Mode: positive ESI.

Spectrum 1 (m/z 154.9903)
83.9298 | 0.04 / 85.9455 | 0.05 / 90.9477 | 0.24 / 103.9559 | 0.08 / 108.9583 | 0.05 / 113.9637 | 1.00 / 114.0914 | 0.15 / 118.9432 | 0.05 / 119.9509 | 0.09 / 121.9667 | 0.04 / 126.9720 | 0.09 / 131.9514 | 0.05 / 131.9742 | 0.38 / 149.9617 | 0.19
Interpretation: Reads as inorganic or metal-containing ion. It comes off at 789 s.

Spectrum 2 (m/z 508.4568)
83.0857 | 0.04 C6H11+ / 85.1011 | 0.17 C6H13+ / 89.0598 | 1.00 / 97.1013 | 0.07 C7H13+ / 107.0703 | 0.03 / 133.0859 | 0.56 / 151.0968 | 0.07 C6H15O4+ / 177.1122 | 0.09 / 195.1223 | 0.04 C8H19O5+ / 239.1495 | 0.24 C10H23O6+ / 244.1325 | 0.03 / 341.3429 | 0.04 / 447.4104 | 0.04 / 491.4303 | 0.25 C28H59O6+
Interpretation: Tentatively 2-[2-[2-[2-(2-octadecoxyethoxy)ethoxy]ethoxy]ethoxy]ethanol, CCCCCCCCCCCCCCCCCCOCCOCCOCCOCCOCCO or a related isomer (C28H58O6, [M+NH4]+). Likely class: Organooxygen compounds. It comes off at 769 s.
Ranked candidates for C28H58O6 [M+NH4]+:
- 0.60 2-[2-[2-[2-(2-octadecoxyethoxy)ethoxy]ethoxy]ethoxy]ethanol, CCCCCCCCCCCCCCCCCCOCCOCCOCCOCCOCCO
- 0.40 something else

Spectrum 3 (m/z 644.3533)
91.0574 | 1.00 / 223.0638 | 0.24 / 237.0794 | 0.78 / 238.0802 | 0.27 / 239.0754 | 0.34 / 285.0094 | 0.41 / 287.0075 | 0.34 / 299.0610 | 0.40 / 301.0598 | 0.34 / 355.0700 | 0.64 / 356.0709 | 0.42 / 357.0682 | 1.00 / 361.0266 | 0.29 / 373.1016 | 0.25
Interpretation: Unknown. It comes off at 752 s.

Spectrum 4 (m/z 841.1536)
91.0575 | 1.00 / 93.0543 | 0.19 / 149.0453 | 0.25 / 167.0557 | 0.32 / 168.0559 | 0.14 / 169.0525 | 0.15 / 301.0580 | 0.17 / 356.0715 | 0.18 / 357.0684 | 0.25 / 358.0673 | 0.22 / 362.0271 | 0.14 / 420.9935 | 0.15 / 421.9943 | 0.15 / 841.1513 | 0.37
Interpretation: Low-mass fragments fit 168.0559 C10H6N3+, 93.0543 C3H9O3+. It comes off at 779 s.

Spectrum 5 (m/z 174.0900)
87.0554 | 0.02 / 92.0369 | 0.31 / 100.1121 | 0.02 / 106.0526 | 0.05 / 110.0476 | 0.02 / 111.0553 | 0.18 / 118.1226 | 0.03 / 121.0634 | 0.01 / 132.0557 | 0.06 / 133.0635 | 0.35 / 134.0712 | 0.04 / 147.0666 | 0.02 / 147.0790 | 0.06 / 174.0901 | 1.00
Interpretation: Neutral losses: HCN to 147.0790. Low-mass fragments fit 134.0712 C7H8N3+, 132.0557 C7H6N3+, 100.1121 C6H14N+. It comes off at 762 s.

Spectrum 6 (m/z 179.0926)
81.0449 | 0.07 C4H5N2+ / 95.0604 | 0.25 C5H7N2+ / 96.0556 | 0.06 C4H6N3+ / 97.0397 | 0.07 C4H5N2O+ / 97.0761 | 0.10 C5H9N2+ / 110.0713 | 0.06 C5H8N3+ / 111.0916 | 0.06 C6H11N2+ / 121.0761 | 0.06 C7H9N2+ / 122.0713 | 0.06 C6H8N3+ / 136.0870 | 0.12 C7H10N3+ / 137.0822 | 1.00 C6H9N4+ / 138.1025 | 0.16 / 162.1029 | 0.15 / 179.0932 | 0.26 precursor
Interpretation: Ion C8H11N4O+, likely [M+H]+ of C8H10N4O; structure open. It comes off at 762 s.

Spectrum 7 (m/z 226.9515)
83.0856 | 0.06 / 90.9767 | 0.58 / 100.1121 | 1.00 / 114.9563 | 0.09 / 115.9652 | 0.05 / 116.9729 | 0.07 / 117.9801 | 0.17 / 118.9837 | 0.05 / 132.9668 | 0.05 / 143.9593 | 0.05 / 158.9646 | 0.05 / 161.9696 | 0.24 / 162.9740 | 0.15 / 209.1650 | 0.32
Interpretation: Reads as inorganic or metal-containing ion. A better scan would help confirm this. It comes off at 787 s.

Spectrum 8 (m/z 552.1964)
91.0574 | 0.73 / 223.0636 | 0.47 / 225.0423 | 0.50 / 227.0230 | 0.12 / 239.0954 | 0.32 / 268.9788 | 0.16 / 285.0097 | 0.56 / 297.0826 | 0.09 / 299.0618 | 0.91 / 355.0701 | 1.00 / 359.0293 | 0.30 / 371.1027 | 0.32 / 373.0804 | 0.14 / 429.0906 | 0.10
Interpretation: Reads as siloxane background ion. It comes off at 751 s.

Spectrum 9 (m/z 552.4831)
83.0857 | 0.05 C6H11+ / 85.1013 | 0.16 C6H13+ / 89.0598 | 1.00 / 97.1012 | 0.06 C7H13+ / 117.0909 | 0.04 C6H13O2+ / 133.0859 | 0.49 / 177.1121 | 0.15 / 239.1482 | 0.02 / 283.1750 | 0.11 C12H27O7+ / 327.0773 | 0.03 / 341.3410 | 0.05 / 383.1413 | 0.02 / 440.2079 | 0.08 / 535.4547 | 0.13
Interpretation: Likely CCCCCCCCCCCCCCCCCCOCCOCCOCCOCCOCCOCCO or a close isomer (C30H62O7, [M+NH4]+). It comes off at 767 s.
Ranked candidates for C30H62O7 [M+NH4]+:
- 0.70 CCCCCCCCCCCCCCCCCCOCCOCCOCCOCCOCCOCCO
- 0.30 something else

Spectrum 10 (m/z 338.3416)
81.0700 | 0.36 C6H9+ / 83.0857 | 0.46 C6H11+ / 95.0857 | 0.37 C7H11+ / 97.0649 | 0.17 C6H9O+ / 97.1012 | 0.51 C7H13+ / 100.0757 | 0.17 C5H10NO+ / 109.1012 | 0.26 C8H13+ / 111.1169 | 0.25 C8H15+ / 114.0914 | 0.20 C6H12NO+ / 121.1011 | 0.21 C9H13+ / 135.1168 | 0.21 C10H15+ / 303.3049 | 0.32 C22H39+ / 321.3156 | 0.42 C22H41O+ / 338.3420 | 1.00 precursor
Interpretation: Ion C22H44NO+, likely [M+H]+ of C22H43NO; structure open. Likely class: Fatty Acyls. It comes off at 748 s.

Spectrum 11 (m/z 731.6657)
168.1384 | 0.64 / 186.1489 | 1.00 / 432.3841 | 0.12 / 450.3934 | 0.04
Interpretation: Ranked ion formulas (unconfirmed): C46H87N2O4+ 0.68. The first would be C46H86N2O4 as [M+H]+. Under C46H87N2O4+: peaks explained: 432.3841 C28H50NO2+, 186.1489 C10H20NO2+, 168.1384 C10H18NO+. It comes off at 750 s.

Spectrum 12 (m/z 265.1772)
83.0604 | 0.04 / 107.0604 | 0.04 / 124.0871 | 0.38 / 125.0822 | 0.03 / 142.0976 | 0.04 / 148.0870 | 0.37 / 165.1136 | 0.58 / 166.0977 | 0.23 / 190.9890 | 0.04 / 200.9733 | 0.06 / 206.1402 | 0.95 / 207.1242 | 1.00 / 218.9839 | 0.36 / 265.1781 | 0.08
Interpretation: Low-mass fragments fit 166.0977 C8H12N3O+, 165.1136 C8H13N4+, 148.0870 C8H10N3+, 124.0871 C6H10N3+. Ranked ion formulas (unconfirmed): C12H21N6O+ 0.42. It comes off at 786 s.

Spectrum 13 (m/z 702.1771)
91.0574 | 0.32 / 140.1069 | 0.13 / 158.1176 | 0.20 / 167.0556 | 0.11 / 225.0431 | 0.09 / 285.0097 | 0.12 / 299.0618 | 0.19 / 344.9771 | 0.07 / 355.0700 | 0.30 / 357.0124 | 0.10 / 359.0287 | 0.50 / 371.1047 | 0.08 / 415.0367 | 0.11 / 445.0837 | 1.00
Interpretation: Reads as siloxane background ion. It comes off at 762 s.

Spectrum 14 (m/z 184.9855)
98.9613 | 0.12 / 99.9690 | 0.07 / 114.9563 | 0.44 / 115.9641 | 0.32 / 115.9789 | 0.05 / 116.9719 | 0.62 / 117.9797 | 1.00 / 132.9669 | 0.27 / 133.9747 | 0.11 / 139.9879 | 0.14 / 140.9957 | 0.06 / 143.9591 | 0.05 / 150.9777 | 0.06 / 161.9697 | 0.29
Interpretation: Reads as inorganic or metal-containing ion. It comes off at 762 s.

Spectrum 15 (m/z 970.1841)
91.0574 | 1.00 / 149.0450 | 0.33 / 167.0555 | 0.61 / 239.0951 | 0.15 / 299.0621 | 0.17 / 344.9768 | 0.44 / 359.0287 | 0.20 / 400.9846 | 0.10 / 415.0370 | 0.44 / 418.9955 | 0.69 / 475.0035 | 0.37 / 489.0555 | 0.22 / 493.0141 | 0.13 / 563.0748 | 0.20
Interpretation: Reads as siloxane background ion. It comes off at 740 s.

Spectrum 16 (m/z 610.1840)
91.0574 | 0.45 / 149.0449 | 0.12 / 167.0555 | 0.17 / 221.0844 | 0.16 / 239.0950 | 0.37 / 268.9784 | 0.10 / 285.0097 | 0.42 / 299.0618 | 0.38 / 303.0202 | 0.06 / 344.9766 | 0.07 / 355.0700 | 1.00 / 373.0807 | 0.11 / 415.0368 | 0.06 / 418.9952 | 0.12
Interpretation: Reads as siloxane background ion. It comes off at 772 s.

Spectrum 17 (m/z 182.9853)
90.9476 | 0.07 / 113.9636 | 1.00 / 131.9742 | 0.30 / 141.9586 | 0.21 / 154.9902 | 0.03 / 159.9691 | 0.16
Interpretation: Reads as inorganic or metal-containing ion. It comes off at 788 s.

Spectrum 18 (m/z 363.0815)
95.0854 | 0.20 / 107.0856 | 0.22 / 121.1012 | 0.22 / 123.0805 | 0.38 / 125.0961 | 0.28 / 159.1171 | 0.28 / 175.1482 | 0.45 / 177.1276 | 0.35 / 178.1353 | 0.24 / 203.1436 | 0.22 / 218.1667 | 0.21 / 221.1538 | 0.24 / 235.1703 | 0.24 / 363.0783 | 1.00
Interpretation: Low-mass fragments fit 159.1171 C12H15+, 125.0961 C8H13O+, 123.0805 C8H11O+, 121.1012 C9H13+, 107.0856 C8H11+, 95.0854 C7H11+. Ranked ion formulas (unconfirmed): C16H20BrN4O+ 0.17. It comes off at 752 s.

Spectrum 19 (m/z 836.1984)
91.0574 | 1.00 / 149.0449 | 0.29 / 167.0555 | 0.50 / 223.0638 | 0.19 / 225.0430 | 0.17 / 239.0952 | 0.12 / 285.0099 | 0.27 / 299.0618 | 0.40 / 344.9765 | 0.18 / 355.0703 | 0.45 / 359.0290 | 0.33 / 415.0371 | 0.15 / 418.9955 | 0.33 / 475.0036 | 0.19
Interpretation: Reads as siloxane background ion. It comes off at 781 s.

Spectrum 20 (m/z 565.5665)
237.0795 | 0.03 / 281.2952 | 0.29 C18H37N2+ / 282.2792 | 1.00 C18H36NO+ / 299.3058 | 0.22 C18H39N2O+ / 309.3264 | 0.28 C20H41N2+ / 310.3104 | 0.99 C20H40NO+ / 327.3369 | 0.21 C20H43N2O+ / 565.5667 | 0.15 precursor
Interpretation: Likely N-[2-(hexadecanoylamino)ethyl]octadecanamide, CCCCCCCCCCCCCCCCCC(=O)NCCNC(=O)CCCCCCCCCCCCCCC or a close isomer (C36H72N2O2, [M+H]+). Likely class: Fatty Acyls. It comes off at 750 s.
Ranked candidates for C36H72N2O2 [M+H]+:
- 0.73 N-[2-(hexadecanoylamino)ethyl]octadecanamide, CCCCCCCCCCCCCCCCCC(=O)NCCNC(=O)CCCCCCCCCCCCCCC
- 0.27 something else

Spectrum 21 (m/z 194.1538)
93.0699 | 0.15 C7H9+ / 107.0856 | 0.05 C8H11+ / 109.1013 | 0.05 C8H13+ / 111.0917 | 0.03 / 112.0870 | 0.03 / 135.0441 | 0.27 / 135.1169 | 0.38 C10H15+ / 136.0871 | 0.05 / 152.1183 | 0.03 / 152.1435 | 0.12 C10H18N+ / 153.1136 | 0.03 / 177.1134 | 0.03 / 177.1275 | 0.02 C12H17O+ / 194.1541 | 1.00 precursor
Interpretation: Ion C12H20NO+, likely [M+H]+ of C12H19NO; structure open. It comes off at 784 s.

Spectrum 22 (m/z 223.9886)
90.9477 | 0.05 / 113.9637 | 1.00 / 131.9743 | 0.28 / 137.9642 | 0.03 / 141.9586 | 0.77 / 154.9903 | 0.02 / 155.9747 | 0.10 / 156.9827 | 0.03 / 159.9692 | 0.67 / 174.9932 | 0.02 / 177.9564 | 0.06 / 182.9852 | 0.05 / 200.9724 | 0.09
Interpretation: Reads as inorganic or metal-containing ion. It comes off at 788 s.

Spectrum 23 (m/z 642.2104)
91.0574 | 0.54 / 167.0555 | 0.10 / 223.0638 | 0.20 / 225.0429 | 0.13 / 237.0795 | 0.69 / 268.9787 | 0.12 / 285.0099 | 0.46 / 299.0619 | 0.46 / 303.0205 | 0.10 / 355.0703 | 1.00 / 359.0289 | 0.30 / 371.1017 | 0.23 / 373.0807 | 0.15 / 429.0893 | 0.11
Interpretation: Reads as siloxane background ion. It comes off at 753 s.

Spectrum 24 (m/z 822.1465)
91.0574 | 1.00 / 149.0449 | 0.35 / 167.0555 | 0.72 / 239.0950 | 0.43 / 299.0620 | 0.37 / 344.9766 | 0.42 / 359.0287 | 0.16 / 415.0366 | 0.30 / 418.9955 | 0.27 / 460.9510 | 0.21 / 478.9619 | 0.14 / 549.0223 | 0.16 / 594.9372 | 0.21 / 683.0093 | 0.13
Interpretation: Reads as siloxane background ion. A better scan would help confirm this. It comes off at 749 s.

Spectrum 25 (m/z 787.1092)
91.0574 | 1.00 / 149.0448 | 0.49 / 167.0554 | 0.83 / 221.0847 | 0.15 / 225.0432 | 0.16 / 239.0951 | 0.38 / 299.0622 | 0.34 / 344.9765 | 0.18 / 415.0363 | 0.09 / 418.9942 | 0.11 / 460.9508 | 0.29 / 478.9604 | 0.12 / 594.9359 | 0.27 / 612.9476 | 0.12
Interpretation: Reads as siloxane background ion. It comes off at 748 s.

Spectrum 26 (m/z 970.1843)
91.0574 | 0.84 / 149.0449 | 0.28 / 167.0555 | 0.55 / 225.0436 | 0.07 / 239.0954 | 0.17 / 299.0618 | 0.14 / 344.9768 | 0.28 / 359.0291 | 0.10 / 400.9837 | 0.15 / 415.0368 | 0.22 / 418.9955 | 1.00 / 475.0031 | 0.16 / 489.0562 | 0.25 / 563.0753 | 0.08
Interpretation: Reads as siloxane background ion. It comes off at 763 s.

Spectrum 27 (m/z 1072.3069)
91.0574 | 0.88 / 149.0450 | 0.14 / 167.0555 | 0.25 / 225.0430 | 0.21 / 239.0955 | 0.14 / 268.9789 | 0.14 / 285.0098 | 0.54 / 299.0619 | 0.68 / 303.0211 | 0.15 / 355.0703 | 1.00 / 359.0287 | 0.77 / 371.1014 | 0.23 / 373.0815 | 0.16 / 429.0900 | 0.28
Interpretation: Reads as siloxane background ion. It comes off at 782 s.

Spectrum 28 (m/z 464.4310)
83.0856 | 0.02 / 85.1013 | 0.15 C6H13+ / 87.0441 | 0.02 / 89.0598 | 1.00 / 97.1013 | 0.04 C7H13+ / 107.0705 | 0.09 C4H11O3+ / 111.1169 | 0.03 / 133.0860 | 0.42 / 151.0968 | 0.07 C6H15O4+ / 177.1118 | 0.10 / 195.1228 | 0.40 C8H19O5+ / 200.1649 | 0.03 / 447.4046 | 0.40 C26H55O5+ / 464.4294 | 0.09 precursor
Interpretation: Tentatively 2-[2-[2-(2-octadecoxyethoxy)ethoxy]ethoxy]ethanol, CCCCCCCCCCCCCCCCCCOCCOCCOCCOCCO or a related isomer (C26H54O5, [M+NH4]+). Likely class: Organooxygen compounds. It comes off at 769 s.
Ranked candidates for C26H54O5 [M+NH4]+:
- 0.69 2-[2-[2-(2-octadecoxyethoxy)ethoxy]ethoxy]ethanol, CCCCCCCCCCCCCCCCCCOCCOCCOCCOCCO
- 0.31 something else

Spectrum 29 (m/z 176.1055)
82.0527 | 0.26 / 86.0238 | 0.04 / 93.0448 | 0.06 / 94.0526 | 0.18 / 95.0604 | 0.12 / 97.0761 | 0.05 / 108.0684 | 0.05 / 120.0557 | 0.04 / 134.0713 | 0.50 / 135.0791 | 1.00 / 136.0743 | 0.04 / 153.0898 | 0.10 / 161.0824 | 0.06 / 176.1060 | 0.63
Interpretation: Low-mass fragments fit 161.0824 C8H9N4+, 134.0713 C7H8N3+. It comes off at 767 s.

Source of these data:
Source given for the study: environmental samples
Instrument: Q Exactive
Preparation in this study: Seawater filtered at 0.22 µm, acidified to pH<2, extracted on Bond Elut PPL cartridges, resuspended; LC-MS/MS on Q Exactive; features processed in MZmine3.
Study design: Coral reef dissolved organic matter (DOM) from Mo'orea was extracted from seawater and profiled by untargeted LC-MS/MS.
Material: seawater DOM (PPL extract)
Method: Q Exactive LC-MS/MS, PPL extract
Setting: coral reef, Mo'orea
Project: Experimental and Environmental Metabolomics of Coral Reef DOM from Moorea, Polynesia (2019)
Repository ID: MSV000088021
